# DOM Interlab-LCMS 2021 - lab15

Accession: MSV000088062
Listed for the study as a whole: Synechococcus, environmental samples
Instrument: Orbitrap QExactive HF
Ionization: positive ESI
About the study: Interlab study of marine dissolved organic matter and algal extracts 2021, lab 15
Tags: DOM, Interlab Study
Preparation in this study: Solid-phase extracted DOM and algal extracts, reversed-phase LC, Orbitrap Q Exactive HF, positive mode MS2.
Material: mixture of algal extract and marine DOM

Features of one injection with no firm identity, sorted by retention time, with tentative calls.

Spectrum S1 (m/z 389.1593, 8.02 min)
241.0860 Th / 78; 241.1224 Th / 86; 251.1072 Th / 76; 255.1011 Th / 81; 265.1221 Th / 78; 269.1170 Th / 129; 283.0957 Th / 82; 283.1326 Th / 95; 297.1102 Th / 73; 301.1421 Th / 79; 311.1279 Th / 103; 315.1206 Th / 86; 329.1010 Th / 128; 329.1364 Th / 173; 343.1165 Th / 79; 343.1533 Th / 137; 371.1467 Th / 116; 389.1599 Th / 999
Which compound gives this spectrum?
Composition C21H25O7+; not identified further.

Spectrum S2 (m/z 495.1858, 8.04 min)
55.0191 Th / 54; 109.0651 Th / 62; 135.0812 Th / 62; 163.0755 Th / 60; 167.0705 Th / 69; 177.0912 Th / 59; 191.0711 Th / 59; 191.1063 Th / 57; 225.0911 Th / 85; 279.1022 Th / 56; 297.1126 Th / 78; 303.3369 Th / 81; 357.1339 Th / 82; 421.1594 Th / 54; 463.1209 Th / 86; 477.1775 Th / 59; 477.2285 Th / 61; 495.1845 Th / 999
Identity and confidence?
Ion formula probably C24H31O11+.
Annotated peaks: 495.1845 C24H31O11+ (precursor); 477.1775 C24H29O10+ (loss of H2O); 357.1339 C20H21O6+ (loss of C4H10O5); 297.1126 C18H17O4+ (loss of C6H14O7); 225.0911 C15H13O2+; 191.1063 C12H15O2+; 191.0711 C11H11O3+; 177.0912 C11H13O2+; 167.0705 C9H11O3+; 163.0755 C10H11O2+; 135.0812 C9H11O+; 109.0651 C7H9O+

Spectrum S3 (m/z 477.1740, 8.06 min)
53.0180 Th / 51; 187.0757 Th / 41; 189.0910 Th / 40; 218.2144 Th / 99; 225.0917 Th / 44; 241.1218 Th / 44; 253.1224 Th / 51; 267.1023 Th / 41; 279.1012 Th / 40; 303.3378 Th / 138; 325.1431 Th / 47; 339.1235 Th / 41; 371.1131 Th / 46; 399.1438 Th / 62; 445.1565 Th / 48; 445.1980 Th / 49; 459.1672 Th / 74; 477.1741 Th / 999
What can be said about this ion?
Ion formula probably C24H29O10+. A better scan would help confirm this.
Annotated peaks: 477.1741 C24H29O10+ (precursor); 459.1672 C24H27O9+ (loss of H2O); 399.1438 C22H23O7+ (loss of C2H6O3); 371.1131 C20H19O7+ (loss of C4H10O3); 339.1235 C20H19O5+ (loss of C4H10O5); 267.1023 C17H15O3+; 253.1224 C17H17O2+; 225.0917 C15H13O2+; 189.0910 C12H13O2+; 187.0757 C12H11O2+

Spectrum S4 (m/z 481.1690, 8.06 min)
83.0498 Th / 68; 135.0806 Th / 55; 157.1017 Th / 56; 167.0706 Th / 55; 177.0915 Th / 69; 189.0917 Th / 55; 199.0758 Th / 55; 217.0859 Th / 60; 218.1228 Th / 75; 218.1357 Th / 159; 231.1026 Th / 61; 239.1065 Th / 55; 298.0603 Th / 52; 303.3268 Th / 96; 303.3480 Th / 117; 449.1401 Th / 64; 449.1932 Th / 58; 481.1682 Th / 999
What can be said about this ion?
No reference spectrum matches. Formula: undetermined. By mass alone: 157.1017 C12H13+, 135.0806 C9H11O+, 83.0498 C5H7O+.

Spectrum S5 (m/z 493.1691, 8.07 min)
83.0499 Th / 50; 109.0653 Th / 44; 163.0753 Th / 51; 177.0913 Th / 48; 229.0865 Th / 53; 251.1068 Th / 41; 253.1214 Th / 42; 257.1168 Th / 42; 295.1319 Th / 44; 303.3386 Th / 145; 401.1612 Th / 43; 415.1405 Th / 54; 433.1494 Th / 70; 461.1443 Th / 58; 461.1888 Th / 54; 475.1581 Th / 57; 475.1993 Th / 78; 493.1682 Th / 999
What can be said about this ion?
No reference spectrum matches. Formula: undetermined. Precursor loses CH4O to 461.1443, C2H4O2 to 433.1494. By mass alone: 109.0653 C7H9O+.

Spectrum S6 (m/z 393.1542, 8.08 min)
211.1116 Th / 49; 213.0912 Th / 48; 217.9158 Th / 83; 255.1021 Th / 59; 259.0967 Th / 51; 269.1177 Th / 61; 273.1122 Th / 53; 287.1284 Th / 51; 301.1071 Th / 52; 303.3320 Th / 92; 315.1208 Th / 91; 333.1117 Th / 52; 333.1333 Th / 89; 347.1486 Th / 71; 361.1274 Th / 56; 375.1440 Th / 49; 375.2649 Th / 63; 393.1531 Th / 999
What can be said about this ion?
Ion formula probably C20H25O8+.
Annotated peaks: 393.1531 C20H25O8+ (precursor); 375.1440 C20H23O7+ (loss of H2O); 333.1333 C18H21O6+ (loss of C2H4O2); 301.1071 C17H17O5+ (loss of C3H8O3); 287.1284 C17H19O4+ (loss of C3H6O4); 273.1122 C16H17O4+ (loss of C4H8O4); 269.1177 C17H17O3+ (loss of C3H8O5); 259.0967 C15H15O4+ (loss of C5H10O4); 255.1021 C16H15O3+ (loss of C4H10O5); 213.0912 C14H13O2+ (loss of C6H12O6); 211.1116 C15H15O+ (loss of C5H10O7)

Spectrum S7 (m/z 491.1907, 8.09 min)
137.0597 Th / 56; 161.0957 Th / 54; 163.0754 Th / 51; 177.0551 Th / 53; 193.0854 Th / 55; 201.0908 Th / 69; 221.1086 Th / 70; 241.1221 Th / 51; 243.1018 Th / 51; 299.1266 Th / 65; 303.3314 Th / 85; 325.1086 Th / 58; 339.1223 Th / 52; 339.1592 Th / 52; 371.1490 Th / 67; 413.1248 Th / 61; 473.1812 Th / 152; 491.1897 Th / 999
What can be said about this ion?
Ion formula probably C25H31O10+.
Annotated peaks: 491.1897 C25H31O10+ (precursor); 473.1812 C25H29O9+ (loss of H2O); 413.1248 C22H21O8+ (loss of C3H10O2); 371.1490 C21H23O6+ (loss of C4H8O4); 339.1592 C21H23O4+ (loss of C4H8O6); 325.1086 C19H17O5+ (loss of C6H14O5); 243.1018 C15H15O3+; 241.1221 C16H17O2+; 201.0908 C13H13O2+; 177.0551 C10H9O3+; 163.0754 C10H11O2+; 161.0957 C11H13O+; 137.0597 C8H9O2+

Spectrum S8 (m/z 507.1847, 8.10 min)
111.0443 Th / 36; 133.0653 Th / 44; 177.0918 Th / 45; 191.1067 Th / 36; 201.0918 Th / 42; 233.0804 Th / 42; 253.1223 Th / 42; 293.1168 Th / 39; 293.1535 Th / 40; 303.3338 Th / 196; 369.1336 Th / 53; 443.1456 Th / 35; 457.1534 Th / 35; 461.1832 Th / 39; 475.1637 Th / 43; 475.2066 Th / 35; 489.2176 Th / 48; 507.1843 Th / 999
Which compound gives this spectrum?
Ion formula probably C23H32NaO11+. A better scan would help confirm this.
Annotated peaks: 507.1843 C23H32NaO11+ (precursor); 369.1336 C21H21O6+ (loss of C2H11NaO5); 293.1535 C20H21O2+; 253.1223 C17H17O2+; 233.0804 C13H13O4+; 201.0918 C13H13O2+; 191.1067 C12H15O2+; 177.0918 C11H13O2+; 133.0653 C9H9O+; 111.0443 C6H7O2+

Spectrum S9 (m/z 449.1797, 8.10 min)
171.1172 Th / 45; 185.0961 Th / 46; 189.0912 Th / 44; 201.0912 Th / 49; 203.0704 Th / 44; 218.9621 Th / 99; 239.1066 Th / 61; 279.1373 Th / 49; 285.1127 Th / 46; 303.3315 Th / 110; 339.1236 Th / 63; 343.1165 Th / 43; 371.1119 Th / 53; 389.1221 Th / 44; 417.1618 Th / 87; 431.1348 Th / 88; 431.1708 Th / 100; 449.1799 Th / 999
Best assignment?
Ion formula probably C23H29O9+. A better scan would help confirm this.
Annotated peaks: 449.1799 C23H29O9+ (precursor); 431.1708 C23H27O8+ (loss of H2O); 339.1236 C20H19O5+ (loss of C3H10O4); 285.1127 C17H17O4+ (loss of C6H12O5); 239.1066 C16H15O2+; 203.0704 C12H11O3+; 201.0912 C13H13O2+; 189.0912 C12H13O2+; 185.0961 C13H13O+; 171.1172 C13H15+

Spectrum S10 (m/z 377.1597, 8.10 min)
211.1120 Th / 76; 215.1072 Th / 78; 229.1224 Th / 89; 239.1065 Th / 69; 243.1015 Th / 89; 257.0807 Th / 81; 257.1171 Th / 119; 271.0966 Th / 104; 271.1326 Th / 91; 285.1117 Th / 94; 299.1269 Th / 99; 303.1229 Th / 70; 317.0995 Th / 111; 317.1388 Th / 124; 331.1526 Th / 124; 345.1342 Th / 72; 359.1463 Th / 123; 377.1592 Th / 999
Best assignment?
Ion C20H25O7+, likely [M+H]+ of C20H24O7; structure open.
Annotated peaks: 377.1592 C20H25O7+ (precursor); 345.1342 C19H21O6+ (loss of CH4O); 317.1388 C18H21O5+ (loss of C2H4O2); 303.1229 C17H19O5+ (loss of C3H6O2); 271.1326 C17H19O3+ (loss of C3H6O4); 271.0966 C16H15O4+ (loss of C4H10O3); 257.1171 C16H17O3+ (loss of C4H8O4); 257.0807 C15H13O4+ (loss of C5H12O3); 243.1015 C15H15O3+ (loss of C5H10O4); 239.1065 C16H15O2+ (loss of C4H10O5); 229.1224 C15H17O2+ (loss of C5H8O5); 215.1072 C14H15O2+ (loss of C6H10O5); 211.1120 C15H15O+ (loss of C5H10O6)

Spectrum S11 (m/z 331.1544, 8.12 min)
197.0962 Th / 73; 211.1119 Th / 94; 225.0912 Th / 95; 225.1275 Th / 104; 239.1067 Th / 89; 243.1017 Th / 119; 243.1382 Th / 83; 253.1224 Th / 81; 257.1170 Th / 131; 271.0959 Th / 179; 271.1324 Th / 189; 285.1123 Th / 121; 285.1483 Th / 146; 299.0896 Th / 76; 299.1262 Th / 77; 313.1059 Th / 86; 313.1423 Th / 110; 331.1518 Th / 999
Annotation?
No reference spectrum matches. Formula: undetermined. Precursor loses C2H6O to 285.1123.

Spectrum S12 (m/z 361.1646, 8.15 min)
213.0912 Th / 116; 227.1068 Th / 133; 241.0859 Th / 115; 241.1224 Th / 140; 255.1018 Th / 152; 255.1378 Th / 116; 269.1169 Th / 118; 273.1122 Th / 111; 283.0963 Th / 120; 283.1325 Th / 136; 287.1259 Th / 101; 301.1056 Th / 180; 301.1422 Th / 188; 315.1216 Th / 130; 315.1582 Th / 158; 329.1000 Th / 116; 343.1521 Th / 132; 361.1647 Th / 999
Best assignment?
Ion C20H25O6+, likely [M+H]+ of C20H24O6; structure open.
Annotated peaks: 361.1647 C20H25O6+ (precursor); 283.0963 C17H15O4+ (loss of C3H10O2); 273.1122 C16H17O4+ (loss of C4H8O2); 269.1169 C17H17O3+ (loss of C3H8O3); 255.1378 C17H19O2+ (loss of C3H6O4); 255.1018 C16H15O3+ (loss of C4H10O3); 241.1224 C16H17O2+ (loss of C4H8O4); 241.0859 C15H13O3+ (loss of C5H12O3); 227.1068 C15H15O2+ (loss of C5H10O4); 213.0912 C14H13O2+ (loss of C6H12O4)

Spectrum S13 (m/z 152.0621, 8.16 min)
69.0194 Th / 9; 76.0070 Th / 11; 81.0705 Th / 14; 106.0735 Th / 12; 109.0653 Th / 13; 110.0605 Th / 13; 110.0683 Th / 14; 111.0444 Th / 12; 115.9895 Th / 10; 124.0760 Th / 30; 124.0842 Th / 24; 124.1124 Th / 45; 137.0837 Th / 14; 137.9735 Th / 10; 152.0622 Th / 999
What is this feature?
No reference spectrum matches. Formula: undetermined.

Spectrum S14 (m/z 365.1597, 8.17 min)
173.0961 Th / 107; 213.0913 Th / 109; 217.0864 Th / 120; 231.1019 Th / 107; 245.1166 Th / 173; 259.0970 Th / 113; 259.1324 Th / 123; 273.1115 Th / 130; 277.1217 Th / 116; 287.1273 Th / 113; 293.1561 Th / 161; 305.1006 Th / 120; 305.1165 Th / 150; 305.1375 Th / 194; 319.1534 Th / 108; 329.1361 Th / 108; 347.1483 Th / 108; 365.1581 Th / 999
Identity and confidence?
Ion C19H25O7+, likely [M+H]+ of C19H24O7; structure open.

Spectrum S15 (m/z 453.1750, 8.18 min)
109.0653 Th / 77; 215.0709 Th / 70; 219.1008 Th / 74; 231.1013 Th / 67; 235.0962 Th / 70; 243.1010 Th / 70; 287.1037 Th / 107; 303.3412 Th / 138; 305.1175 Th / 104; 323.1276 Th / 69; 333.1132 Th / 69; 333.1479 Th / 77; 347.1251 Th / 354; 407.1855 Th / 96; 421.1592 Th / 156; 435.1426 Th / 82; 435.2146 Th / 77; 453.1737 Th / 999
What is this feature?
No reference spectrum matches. Formula: undetermined. By mass alone: 109.0653 C7H9O+.

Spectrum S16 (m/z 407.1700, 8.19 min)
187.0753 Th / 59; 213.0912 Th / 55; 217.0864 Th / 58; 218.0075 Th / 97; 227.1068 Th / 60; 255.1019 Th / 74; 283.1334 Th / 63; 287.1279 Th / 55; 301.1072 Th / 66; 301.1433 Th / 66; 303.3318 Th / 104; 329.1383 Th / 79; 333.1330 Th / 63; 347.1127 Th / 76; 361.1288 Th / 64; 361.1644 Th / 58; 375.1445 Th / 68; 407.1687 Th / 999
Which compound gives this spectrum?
Ion C21H27O8+, likely [M+H]+ of C21H26O8; structure open.
Annotated peaks: 407.1687 C21H27O8+ (precursor); 375.1445 C20H23O7+ (loss of CH4O); 361.1288 C19H21O7+ (loss of C2H6O); 347.1127 C18H19O7+ (loss of C3H8O); 329.1383 C19H21O5+ (loss of C2H6O3); 301.1433 C18H21O4+ (loss of C3H6O4); 301.1072 C17H17O5+ (loss of C4H10O3); 287.1279 C17H19O4+ (loss of C4H8O4); 283.1334 C18H19O3+ (loss of C3H8O5); 255.1019 C16H15O3+ (loss of C5H12O5); 227.1068 C15H15O2+ (loss of C6H12O6); 217.0864 C13H13O3+ (loss of C8H14O5); 213.0912 C14H13O2+ (loss of C7H14O6); 187.0753 C12H11O2+
Candidates for C21H26O8 [M+H]+, with the chance of each: 42% Ailantinol A, COC(=O)C(C)C1CC(=O)OC2CC3C(C)=CC(=O)C(O)C3(C)C3C(=O)OCC213; 4% COC(=O)CC1C(C)C(=O)OC2CC3C(C)=CC(=O)C(O)C3(C)C3C(=O)OCC213; 54% something else

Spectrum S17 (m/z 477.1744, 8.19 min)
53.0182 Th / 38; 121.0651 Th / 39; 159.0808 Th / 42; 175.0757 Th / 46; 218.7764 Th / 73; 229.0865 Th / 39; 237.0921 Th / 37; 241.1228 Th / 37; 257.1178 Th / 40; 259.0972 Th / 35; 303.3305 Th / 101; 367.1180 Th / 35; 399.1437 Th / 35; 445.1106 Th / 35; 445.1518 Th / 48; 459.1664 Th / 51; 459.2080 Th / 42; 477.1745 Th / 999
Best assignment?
Ion formula probably C24H29O10+. A better scan would help confirm this.
Annotated peaks: 477.1745 C24H29O10+ (precursor); 459.1664 C24H27O9+ (loss of H2O); 399.1437 C22H23O7+ (loss of C2H6O3); 367.1180 C21H19O6+ (loss of C3H10O4); 259.0972 C15H15O4+; 257.1178 C16H17O3+; 241.1228 C16H17O2+; 237.0921 C16H13O2+; 229.0865 C14H13O3+; 175.0757 C11H11O2+; 159.0808 C11H11O+; 121.0651 C8H9O+

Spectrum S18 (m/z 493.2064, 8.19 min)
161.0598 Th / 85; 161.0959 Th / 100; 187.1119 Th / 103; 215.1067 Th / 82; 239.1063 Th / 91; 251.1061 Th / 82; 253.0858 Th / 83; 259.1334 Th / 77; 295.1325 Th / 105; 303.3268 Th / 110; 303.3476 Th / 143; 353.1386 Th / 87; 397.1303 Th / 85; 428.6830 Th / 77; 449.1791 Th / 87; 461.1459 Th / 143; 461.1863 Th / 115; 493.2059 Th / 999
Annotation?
Ion formula probably C25H33O10+.
Annotated peaks: 493.2059 C25H33O10+ (precursor); 397.1303 C22H21O7+ (loss of C3H12O3); 259.1334 C16H19O3+; 253.0858 C16H13O3+; 239.1063 C16H15O2+; 215.1067 C14H15O2+; 187.1119 C13H15O+; 161.0959 C11H13O+; 161.0598 C10H9O2+

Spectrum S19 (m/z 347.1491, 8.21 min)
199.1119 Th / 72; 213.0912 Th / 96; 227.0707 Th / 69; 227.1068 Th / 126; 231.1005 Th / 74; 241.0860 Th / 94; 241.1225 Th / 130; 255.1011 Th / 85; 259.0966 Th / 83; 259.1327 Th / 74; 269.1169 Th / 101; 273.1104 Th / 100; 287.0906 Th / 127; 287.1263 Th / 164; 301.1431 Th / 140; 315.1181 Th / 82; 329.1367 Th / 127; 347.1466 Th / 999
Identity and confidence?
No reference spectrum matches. Formula: undetermined.

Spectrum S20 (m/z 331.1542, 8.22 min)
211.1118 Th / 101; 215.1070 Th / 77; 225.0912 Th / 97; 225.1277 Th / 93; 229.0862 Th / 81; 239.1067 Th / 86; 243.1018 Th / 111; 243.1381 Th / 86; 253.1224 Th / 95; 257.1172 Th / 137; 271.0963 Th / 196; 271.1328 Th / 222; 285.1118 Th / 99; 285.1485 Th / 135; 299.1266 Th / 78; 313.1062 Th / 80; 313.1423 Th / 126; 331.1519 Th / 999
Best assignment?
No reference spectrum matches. Formula: undetermined. Precursor loses CH2O2 to 285.1485, C2H4O2 to 271.1328.

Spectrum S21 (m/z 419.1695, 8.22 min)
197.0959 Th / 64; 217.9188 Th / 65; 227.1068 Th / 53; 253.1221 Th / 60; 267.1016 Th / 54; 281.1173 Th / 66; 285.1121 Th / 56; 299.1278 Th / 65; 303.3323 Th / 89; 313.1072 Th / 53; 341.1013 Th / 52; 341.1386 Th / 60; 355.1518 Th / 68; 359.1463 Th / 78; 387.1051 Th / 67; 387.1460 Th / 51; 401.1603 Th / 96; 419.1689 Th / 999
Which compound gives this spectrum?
Ion C22H27O8+, likely [M+H]+ of C22H26O8; structure open.
Annotated peaks: 419.1689 C22H27O8+ (precursor); 401.1603 C22H25O7+ (loss of H2O); 341.1386 C20H21O5+ (loss of C2H6O3); 313.1072 C18H17O5+ (loss of C4H10O3); 299.1278 C18H19O4+ (loss of C4H8O4); 285.1121 C17H17O4+ (loss of C5H10O4); 281.1173 C18H17O3+ (loss of C4H10O5); 267.1016 C17H15O3+ (loss of C5H12O5); 253.1221 C17H17O2+ (loss of C5H10O6); 227.1068 C15H15O2+ (loss of C7H12O6); 197.0959 C14H13O+

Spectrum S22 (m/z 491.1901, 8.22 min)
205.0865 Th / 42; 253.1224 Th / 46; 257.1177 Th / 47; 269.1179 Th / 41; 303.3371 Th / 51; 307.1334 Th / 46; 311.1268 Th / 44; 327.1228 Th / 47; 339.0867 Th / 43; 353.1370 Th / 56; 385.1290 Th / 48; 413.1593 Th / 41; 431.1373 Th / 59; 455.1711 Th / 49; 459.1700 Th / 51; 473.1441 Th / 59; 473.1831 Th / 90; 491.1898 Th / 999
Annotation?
Ion formula probably C25H31O10+. A better scan would help confirm this.
Annotated peaks: 491.1898 C25H31O10+ (precursor); 473.1831 C25H29O9+ (loss of H2O); 455.1711 C25H27O8+ (loss of 2 H2O); 385.1290 C21H21O7+ (loss of C4H10O3); 327.1228 C19H19O5+ (loss of C6H12O5); 307.1334 C20H19O3+ (loss of C5H12O7); 269.1179 C17H17O3+; 257.1177 C16H17O3+; 253.1224 C17H17O2+; 205.0865 C12H13O3+

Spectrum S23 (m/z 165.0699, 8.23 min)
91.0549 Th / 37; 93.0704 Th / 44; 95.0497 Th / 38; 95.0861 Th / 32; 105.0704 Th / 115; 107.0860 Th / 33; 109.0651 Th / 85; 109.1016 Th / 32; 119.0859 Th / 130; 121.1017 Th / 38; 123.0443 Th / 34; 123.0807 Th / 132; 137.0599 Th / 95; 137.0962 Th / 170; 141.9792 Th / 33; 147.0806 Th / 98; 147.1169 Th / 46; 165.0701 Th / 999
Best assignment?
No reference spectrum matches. Formula: undetermined. By mass alone: 91.0549 C7H7+. Often a marker: 91.0549 (benzyl or tropylium); isomers are possible.

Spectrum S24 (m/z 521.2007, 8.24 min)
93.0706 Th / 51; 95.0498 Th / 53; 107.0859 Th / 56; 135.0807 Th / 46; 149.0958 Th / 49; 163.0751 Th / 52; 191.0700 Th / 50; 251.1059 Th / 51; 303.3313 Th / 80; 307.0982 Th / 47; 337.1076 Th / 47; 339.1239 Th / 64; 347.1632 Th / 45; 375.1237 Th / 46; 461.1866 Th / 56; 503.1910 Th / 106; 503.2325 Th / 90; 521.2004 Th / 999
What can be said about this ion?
Ion C26H33O11+, likely [M+H]+ of C26H32O11; structure open. A better scan would help confirm this.
Annotated peaks: 521.2004 C26H33O11+ (precursor); 503.1910 C26H31O10+ (loss of H2O); 375.1237 C23H19O5+ (loss of C3H14O6); 339.1239 C20H19O5+ (loss of C6H14O6); 191.0700 C11H11O3+; 163.0751 C10H11O2+; 149.0958 C10H13O+; 135.0807 C9H11O+; 107.0859 C8H11+; 95.0498 C6H7O+; 93.0706 C7H9+

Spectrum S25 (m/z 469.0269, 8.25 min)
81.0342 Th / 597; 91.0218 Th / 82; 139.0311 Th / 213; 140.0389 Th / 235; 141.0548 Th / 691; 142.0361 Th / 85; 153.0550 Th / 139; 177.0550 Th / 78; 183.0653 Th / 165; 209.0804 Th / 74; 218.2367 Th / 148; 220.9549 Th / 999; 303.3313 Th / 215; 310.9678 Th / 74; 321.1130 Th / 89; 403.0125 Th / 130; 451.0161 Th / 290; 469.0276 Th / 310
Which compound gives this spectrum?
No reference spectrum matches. Formula: undetermined. By mass alone: 153.0550 C8H9O3+, 141.0548 C7H9O3+.
